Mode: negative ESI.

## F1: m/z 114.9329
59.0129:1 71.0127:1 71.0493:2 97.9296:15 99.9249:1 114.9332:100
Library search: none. Formula: undetermined.

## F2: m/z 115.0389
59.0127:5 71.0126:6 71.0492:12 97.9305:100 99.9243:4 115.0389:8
C5H7O3-; most likely C5H8O3 as [M-H]-. No structure assigned.

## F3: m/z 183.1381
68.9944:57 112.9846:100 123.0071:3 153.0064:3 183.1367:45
The ion is C11H19O2-. Possibly formed in the source. Some main peaks are unassigned, so the spectrum may be mixed.

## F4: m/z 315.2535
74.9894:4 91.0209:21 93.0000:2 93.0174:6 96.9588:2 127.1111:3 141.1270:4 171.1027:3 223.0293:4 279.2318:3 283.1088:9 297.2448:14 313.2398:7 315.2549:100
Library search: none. Formula: undetermined. Neutral losses: 2 H2O to 279.2318.

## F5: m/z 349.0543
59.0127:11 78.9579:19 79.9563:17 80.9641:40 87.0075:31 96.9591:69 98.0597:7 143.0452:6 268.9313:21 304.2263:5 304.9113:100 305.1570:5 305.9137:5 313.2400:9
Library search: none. Formula: undetermined. Low-mass fragments fit 87.0075 C3H3O3-, 59.0127 C2H3O2-.

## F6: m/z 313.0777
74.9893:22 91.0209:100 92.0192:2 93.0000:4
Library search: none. Formula candidates: C12H17N4O2S2- (score 0.22, explains 93%).

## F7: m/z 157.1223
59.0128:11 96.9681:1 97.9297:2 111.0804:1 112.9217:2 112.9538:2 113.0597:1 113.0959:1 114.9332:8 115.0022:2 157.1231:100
C9H17O2-; most likely C9H18O2 as [M-H]-. No structure assigned.

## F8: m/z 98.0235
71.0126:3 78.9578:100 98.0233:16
Best ion formula, uncertain: C4H4NO2-. Some main peaks are unassigned, so the spectrum may be mixed.

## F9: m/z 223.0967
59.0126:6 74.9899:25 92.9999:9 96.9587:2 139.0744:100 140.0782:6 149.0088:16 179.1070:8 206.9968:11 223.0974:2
C12H15O4-; most likely C12H16O4 as [M-H]-. No structure assigned.
Peak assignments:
59.0126 C2H3O2-
139.0744 C8H11O2- (C4H4O2 lost)
179.1070 C11H15O2- (CO2 lost)
223.0974 precursor
Chance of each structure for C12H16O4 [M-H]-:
Pogostone, Cc1cc(O)c(C(=O)CCC(C)C)c(=O)o1, p=0.48
3-hexanoyl-4-hydroxy-6-methylpyran-2-one, CCCCCC(=O)c1c(O)cc(C)oc1=O, p=0.04
not listed, p=0.48

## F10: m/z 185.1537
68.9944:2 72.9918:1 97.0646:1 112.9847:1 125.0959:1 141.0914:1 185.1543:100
C11H21O2-; most likely C11H22O2 as [M-H]-. No structure assigned.

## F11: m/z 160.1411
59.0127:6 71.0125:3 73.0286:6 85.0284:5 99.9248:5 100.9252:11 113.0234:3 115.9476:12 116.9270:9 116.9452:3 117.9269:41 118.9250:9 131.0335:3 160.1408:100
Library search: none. Formula: undetermined.

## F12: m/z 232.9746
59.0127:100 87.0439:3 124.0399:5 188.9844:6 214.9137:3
C9H7Cl2O3-; most likely C9H8Cl2O3 as [M-H]-. No structure assigned.
Peak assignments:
59.0127 C2H3O2-

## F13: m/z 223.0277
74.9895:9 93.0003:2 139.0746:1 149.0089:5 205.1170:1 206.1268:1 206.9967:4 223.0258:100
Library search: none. Formula candidates: C8H7N4O2S- (score 0.68, explains 71%). The first would be C8H8N4O2S as [M-H]-.

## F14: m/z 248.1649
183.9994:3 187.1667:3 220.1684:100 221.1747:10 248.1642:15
C15H22NO2-; most likely C15H23NO2 as [M-H]-. No structure assigned.
Peak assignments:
220.1684 C14H22NO- (CO lost)
248.1642 precursor

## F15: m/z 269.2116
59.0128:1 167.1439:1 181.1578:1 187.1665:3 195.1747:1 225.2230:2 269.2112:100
The ion is C16H29O3-. A better scan would help confirm this.

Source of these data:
Species named by the depositors: Rattus norvegicus
MS platform: Thermo Q Exactive HF-X Orbitrap
Method: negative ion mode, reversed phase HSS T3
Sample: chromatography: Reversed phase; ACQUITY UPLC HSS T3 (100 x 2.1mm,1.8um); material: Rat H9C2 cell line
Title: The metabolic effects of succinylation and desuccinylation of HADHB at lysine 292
